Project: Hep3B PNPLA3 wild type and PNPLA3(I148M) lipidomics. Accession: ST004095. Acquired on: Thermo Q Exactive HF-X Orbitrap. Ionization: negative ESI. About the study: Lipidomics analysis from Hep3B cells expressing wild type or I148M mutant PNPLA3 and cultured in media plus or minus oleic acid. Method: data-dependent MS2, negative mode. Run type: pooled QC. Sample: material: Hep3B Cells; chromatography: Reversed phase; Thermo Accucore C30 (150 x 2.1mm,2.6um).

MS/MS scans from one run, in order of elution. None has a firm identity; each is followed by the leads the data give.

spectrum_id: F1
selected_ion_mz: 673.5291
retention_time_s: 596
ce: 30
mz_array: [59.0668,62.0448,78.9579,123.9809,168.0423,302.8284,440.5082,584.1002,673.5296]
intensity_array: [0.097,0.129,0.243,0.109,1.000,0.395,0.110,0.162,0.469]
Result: Likely formula C37H75N2O6P ([M-H]-, ion C37H74N2O6P-).
Peak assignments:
- 123.9809 CH3NO4P-
- 168.0423 C4H11NO4P-
- 673.5296 precursor

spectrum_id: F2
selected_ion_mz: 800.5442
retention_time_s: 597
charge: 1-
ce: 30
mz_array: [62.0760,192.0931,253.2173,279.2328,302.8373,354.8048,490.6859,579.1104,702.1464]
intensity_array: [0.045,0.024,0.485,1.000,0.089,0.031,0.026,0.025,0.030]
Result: Likely the lipid PC 34:3 (C42H78NO8P, [M+HCOO]-).
Peak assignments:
- 253.2173 C16H29O2-
- 279.2328 C18H31O2-

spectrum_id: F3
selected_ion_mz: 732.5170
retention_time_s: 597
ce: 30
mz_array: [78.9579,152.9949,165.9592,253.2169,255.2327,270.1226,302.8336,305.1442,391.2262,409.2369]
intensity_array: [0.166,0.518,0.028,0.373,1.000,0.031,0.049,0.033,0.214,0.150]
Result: Ion formula probably C39H75NO9P-. The spectrum may be mixed.
Peak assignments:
- 152.9949 C3H6O5P-
- 253.2169 C16H29O2-
- 255.2327 C16H31O2-
- 391.2262 C19H36O6P-

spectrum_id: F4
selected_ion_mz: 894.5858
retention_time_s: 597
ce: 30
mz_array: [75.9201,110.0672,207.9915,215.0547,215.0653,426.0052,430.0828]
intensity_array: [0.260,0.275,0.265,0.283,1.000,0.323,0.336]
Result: Ion formula probably C49H85NO11P-.

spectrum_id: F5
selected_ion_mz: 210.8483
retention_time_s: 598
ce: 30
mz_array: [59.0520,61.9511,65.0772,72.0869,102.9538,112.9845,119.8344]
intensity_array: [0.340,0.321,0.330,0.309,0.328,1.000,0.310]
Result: Reads as inorganic or metal-containing ion. The spectrum may be mixed.

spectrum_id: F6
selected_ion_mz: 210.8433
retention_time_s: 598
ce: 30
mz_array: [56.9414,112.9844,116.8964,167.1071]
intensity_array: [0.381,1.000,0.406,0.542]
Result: Reads as inorganic or metal-containing ion. The spectrum may be mixed.

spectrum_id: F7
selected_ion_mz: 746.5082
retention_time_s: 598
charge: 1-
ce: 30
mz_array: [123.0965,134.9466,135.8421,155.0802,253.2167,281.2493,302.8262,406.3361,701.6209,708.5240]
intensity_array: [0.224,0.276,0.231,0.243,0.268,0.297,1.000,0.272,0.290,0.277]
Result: Ion formula probably C40H74O10P-. The selected precursor is its M+1 isotope peak.

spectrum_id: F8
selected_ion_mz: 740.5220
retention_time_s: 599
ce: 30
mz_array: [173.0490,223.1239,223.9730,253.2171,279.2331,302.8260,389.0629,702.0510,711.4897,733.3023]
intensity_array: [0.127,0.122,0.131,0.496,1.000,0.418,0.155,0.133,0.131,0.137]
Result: Ion formula probably C41H75NO8P-. Another ion of the same compound would help confirm this.
Peak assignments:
- 173.0490 C10H7NO2-•
- 223.9730 C5H5O8P-•
- 253.2171 C16H29O2-
- 279.2331 C18H31O2-

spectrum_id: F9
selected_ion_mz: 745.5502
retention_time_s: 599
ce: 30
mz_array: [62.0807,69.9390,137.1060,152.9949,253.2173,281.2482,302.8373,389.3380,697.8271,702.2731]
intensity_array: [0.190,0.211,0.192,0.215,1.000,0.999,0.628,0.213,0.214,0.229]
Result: A weak lead: PE-Cer 36:2;O2, C38H75N2O6P, [M+CH3COO]-. The spectrum may be mixed.
Peak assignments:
- 253.2173 C16H29O2-
- 281.2482 C18H33O2-
- 389.3380 C21H45N2O4-

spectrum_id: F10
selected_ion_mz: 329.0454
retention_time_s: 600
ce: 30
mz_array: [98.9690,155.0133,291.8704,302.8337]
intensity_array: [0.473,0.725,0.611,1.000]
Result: Reads as inorganic or metal-containing ion.

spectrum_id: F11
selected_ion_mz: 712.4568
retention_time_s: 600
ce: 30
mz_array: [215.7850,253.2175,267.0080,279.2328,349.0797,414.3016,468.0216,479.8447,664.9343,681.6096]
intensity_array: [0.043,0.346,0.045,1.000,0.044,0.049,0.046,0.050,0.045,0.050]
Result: Ranked ion formulas (unconfirmed): C38H67NO9P- 0.44.

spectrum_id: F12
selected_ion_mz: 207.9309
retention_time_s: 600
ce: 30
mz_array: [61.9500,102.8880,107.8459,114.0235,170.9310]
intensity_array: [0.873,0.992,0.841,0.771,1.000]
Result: Reads as inorganic or metal-containing ion.

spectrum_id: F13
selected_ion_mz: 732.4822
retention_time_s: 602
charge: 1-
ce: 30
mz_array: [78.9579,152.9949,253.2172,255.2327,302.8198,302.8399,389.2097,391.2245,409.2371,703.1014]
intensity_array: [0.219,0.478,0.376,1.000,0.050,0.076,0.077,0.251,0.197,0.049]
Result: A weak lead: PS 32:1, C38H72NO10P, [M-H]-.
Peak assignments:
- 152.9949 C3H6O5P-
- 253.2172 C16H29O2-
- 255.2327 C16H31O2-
- 389.2097 C19H34O6P-
- 391.2245 C19H36O6P-

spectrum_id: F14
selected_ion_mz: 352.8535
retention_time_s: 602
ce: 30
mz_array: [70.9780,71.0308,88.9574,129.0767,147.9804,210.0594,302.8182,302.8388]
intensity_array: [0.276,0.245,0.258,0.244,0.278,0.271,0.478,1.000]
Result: Reads as inorganic or metal-containing ion.

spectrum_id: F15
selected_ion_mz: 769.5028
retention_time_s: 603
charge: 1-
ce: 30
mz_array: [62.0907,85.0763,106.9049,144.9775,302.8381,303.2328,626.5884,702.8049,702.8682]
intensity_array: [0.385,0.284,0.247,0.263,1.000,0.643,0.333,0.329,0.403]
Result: Ion formula probably C42H74O10P-. Much of the strong signal is not assigned to this ion.

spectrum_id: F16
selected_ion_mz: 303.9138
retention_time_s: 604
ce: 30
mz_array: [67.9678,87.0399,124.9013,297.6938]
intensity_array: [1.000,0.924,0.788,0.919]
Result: Reads as inorganic or metal-containing ion.

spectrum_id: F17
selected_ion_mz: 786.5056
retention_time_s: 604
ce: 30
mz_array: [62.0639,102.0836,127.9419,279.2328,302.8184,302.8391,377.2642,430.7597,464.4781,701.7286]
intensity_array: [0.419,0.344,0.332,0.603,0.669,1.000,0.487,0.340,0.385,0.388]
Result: Ion formula probably C45H73NO8P-. A better scan would help confirm this. Much of the strong signal is not assigned to this ion.

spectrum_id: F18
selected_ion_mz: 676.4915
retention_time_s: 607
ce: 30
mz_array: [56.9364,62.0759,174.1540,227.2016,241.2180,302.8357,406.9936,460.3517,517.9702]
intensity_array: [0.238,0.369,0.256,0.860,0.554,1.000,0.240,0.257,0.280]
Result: Ion formula C36H71NO8P-; adduct and structure open. Much of the strong signal is not assigned to this ion.

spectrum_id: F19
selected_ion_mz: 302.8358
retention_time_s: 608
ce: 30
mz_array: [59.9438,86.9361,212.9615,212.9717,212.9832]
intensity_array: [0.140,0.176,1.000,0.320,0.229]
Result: Reads as inorganic or metal-containing ion. The spectrum may be mixed.

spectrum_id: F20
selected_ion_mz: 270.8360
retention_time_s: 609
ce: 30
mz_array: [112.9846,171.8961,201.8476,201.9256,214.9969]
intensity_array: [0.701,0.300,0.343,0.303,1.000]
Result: Reads as inorganic or metal-containing ion.

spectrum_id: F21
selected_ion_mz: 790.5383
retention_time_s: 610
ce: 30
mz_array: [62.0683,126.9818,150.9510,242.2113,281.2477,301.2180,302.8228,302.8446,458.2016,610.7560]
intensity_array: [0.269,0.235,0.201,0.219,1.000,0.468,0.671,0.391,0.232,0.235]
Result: Ion formula probably C45H77NO8P-. Much of the strong signal is not assigned to this ion.

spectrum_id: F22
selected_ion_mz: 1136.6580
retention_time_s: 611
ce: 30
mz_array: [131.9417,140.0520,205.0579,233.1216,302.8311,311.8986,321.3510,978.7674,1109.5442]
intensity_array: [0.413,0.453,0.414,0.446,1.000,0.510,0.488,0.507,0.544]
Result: Ion formula probably C54H99NNaO22-. Another ion of the same compound would help confirm this. Much of the strong signal is not assigned to this ion.

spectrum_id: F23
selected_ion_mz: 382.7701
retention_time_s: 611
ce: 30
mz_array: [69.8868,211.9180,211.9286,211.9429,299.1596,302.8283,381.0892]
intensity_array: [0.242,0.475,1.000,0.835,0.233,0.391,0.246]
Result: Reads as inorganic or metal-containing ion.

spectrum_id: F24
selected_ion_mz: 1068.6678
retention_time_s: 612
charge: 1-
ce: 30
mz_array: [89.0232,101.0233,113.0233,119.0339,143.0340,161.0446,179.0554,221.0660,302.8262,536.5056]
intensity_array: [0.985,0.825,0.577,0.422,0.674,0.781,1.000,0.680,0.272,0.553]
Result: Likely formula C52H97NO18 ([M+HCOO]-, ion C53H98NO20-).
Peak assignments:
- 113.0233 C5H5O3-
- 119.0339 C4H7O4-
- 143.0340 C6H7O4-
- 161.0446 C6H9O5-
- 179.0554 C6H11O6-
- 221.0660 C8H13O7-
Possible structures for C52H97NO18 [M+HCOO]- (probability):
- 0.14 CCCCCCCCCCCCCC=CC(O)C(COC1OC(CO)C(OC2OC(CO)C(OC3OC(CO)C(O)C(O)C3O)C(O)C2O)C(O)C1O)NC(=O)CCCCCCCCCCCCCCC
- 0.10 iGb3Cer d18:0/16:1, CCCCCCCCCC=CCCCCC(=O)NC(COC1OC(CO)C(OC2OC(CO)C(O)C(OC3OC(CO)C(O)C(O)C3O)C2O)C(O)C1O)C(O)CCCCCCCCCCCCCCC
- 0.04 CCCCCCCCCCCCCC=CC(O)C(COC1OC(COC2OC(COC3OC(CO)C(O)C(O)C3O)C(O)C(O)C2O)C(O)C(O)C1O)NC(=O)CCCCCCCCCCCCCCC
- 0.72 something else

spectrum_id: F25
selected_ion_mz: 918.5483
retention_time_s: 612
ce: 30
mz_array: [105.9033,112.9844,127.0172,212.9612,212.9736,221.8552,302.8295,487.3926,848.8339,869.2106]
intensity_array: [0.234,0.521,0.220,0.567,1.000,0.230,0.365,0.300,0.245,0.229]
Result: Ion formula probably C48H82NNaO12P-. Another ion of the same compound would help confirm this.

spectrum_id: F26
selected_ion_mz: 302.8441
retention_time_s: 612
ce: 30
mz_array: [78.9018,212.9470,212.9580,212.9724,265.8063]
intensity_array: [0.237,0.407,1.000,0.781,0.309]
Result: Reads as inorganic or metal-containing ion. The spectrum may be mixed.

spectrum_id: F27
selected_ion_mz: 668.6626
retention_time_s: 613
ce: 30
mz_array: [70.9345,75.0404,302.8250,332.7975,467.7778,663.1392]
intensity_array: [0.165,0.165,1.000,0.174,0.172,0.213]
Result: Reads as inorganic or metal-containing ion.

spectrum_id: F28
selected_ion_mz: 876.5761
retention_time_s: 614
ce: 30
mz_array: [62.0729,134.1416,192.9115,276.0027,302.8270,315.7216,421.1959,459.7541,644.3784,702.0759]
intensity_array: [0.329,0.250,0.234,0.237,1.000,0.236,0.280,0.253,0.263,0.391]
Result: Ion formula probably C49H83NO10P-. Much of the strong signal is not assigned to this ion.

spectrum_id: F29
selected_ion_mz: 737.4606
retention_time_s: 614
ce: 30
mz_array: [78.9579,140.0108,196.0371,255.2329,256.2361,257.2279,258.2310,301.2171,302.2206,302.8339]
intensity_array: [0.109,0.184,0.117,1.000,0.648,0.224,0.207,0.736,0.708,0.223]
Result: Ion formula probably C37H70O12P-. The spectrum may be mixed.
Peak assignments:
- 140.0108 C6H4O4-•
- 196.0371 C9H8O5-•
- 255.2329 C16H31O2-
- 257.2279 C19H29-
- 301.2171 C20H29O2-

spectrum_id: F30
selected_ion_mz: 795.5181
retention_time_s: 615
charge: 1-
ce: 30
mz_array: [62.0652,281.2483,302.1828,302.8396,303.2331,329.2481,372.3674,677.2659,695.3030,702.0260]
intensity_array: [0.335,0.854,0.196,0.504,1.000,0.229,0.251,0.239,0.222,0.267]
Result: Ion formula C44H76O10P-; adduct and structure open. Much of the strong signal is not assigned to this ion.

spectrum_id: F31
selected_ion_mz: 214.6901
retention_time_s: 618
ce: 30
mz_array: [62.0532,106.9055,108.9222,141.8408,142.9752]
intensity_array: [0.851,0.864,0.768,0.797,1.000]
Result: Reads as inorganic or metal-containing ion. The spectrum may be mixed.

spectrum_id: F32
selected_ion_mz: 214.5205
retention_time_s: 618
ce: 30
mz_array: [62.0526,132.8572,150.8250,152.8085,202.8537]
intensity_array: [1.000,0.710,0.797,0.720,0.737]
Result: Reads as inorganic or metal-containing ion. The spectrum may be mixed.

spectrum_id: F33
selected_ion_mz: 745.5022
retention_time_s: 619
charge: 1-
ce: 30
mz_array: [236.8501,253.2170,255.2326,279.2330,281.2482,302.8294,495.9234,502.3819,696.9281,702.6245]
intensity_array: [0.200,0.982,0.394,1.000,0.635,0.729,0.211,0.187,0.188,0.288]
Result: Likely formula C40H75O10P ([M-H]-, ion C40H74O10P-).

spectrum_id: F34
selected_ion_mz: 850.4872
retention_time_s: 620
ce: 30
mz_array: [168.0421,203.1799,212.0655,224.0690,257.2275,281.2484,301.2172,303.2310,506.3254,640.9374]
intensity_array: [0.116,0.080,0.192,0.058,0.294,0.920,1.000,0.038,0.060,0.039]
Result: Ion formula probably C45H73NO12P-. The spectrum may be mixed.
Peak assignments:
- 168.0421 C4H11NO4P-
- 203.1799 C15H23-
- 224.0690 C7H15NO5P-
- 257.2275 C19H29-
- 281.2484 C18H33O2-
- 301.2172 C20H29O2-
- 506.3254 C25H49NO7P-
